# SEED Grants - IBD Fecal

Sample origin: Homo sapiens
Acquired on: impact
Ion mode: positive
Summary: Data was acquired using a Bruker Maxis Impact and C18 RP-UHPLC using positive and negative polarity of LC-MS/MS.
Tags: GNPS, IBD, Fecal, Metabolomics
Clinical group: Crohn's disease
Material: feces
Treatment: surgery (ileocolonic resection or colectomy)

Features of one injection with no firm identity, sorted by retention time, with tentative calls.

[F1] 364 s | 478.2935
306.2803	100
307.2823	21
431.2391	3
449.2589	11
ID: [M+H]+ of C23H44NO7P; a weak lead is GP-NAE 18:2, CCCCCC=CCC=CCCCCCCCC(=O)NCCOP(=O)(O)OCC(O)CO or something close to it.
Assigned peaks: 306.2803: C20H36NO+ (C3H9O6P lost)
Chance of each structure for C23H44NO7P [M+H]+: GP-NAE 18:2, CCCCCC=CCC=CCCCCCCCC(=O)NCCOP(=O)(O)OCC(O)CO, p=0.66 | CCCCCC=CCC=CCCCCCCCC(=O)C(CN)OP(=O)(O)OCC(O)CO, p=0.06 | something else, p=0.28

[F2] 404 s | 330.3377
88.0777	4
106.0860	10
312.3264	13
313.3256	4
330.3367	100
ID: Composition C20H44NO2+; not identified further.
Assigned peaks: 106.0860: C4H12NO2+ | 312.3264: C20H42NO+ (H2O lost) | 330.3367: precursor
Chance of each structure: eicosanoate, CCCCCCCCCCCCCCCCCCCC(=O)O as [M+NH4]+, p=0.30 | 2-[hexadecyl(2-hydroxyethyl)amino]ethanol, CCCCCCCCCCCCCCCCN(CCO)CCO as [M+H]+, p=0.04 | something else, p=0.66

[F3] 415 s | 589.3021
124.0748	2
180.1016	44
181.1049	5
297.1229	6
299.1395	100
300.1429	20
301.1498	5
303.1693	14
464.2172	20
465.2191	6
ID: [M+H]+ of C33H40N4O6; a weak lead is C=CC1=C(C)C(Cc2[nH]c(Cc3[nH]c(C=C4NC(=O)C(C)=C4CC)c(C)c3CCC(=O)O)c(CCC(=O)O)c2C)NC1=O or something close to it.
Assigned peaks: 180.1016: C10H14NO2+ | 297.1229: C17H17N2O3+ | 299.1395: C17H19N2O3+ | 301.1498: C12H21N4O5+ | 464.2172: C26H30N3O5+ (C7H11NO lost)

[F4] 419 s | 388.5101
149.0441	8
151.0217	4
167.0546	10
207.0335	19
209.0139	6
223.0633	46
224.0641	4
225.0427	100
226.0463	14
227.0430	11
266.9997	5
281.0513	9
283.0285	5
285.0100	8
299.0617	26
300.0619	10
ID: Reads as siloxane background ion.

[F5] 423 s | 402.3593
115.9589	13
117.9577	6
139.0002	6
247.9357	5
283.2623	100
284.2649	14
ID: Best ion formula, uncertain: C23H48NO4+. This scan alone may not settle the call.
Assigned peaks: 283.2623: C18H35O2+ (C5H13NO2 lost)

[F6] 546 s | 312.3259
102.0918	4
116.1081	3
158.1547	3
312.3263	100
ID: Ion C20H42NO+, likely [M+H]+ of C20H41NO; structure open. Class: Fatty Acyls.
Assigned peaks: 102.0918: C5H12NO+ | 158.1547: C9H20NO+ (C11H22 lost) | 312.3263: precursor
Chance of each structure for C20H41NO [M+H]+: N-pentadecylpentanamide, CCCCCCCCCCCCCCCNC(=O)CCCC, p=0.12 | Icosanamide, CCCCCCCCCCCCCCCCCCCC(N)=O, p=0.07 | N-undecylnonanamide, CCCCCCCCCCCNC(=O)CCCCCCCC, p=0.06 | N-ethyloctadecanamide, CCCCCCCCCCCCCCCCCC(=O)NCC, p=0.04 | something else, p=0.71

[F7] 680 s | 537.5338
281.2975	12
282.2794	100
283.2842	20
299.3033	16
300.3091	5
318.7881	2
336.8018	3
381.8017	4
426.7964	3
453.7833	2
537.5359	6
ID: [M+H]+ of C34H68N2O2; a weak lead is N-[2-(hexadecanoylamino)ethyl]hexadecanamide, CCCCCCCCCCCCCCCC(=O)NCCNC(=O)CCCCCCCCCCCCCCC or something close to it. Class: Fatty Acyls.
Assigned peaks: 282.2794: C18H36NO+ | 537.5359: precursor
Chance of each structure for C34H68N2O2 [M+H]+: N-[2-(hexadecanoylamino)ethyl]hexadecanamide, CCCCCCCCCCCCCCCC(=O)NCCNC(=O)CCCCCCCCCCCCCCC, p=0.66 | something else, p=0.34

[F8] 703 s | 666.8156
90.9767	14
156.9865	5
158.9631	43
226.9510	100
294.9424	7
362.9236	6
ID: Reads as inorganic or metal-containing ion.
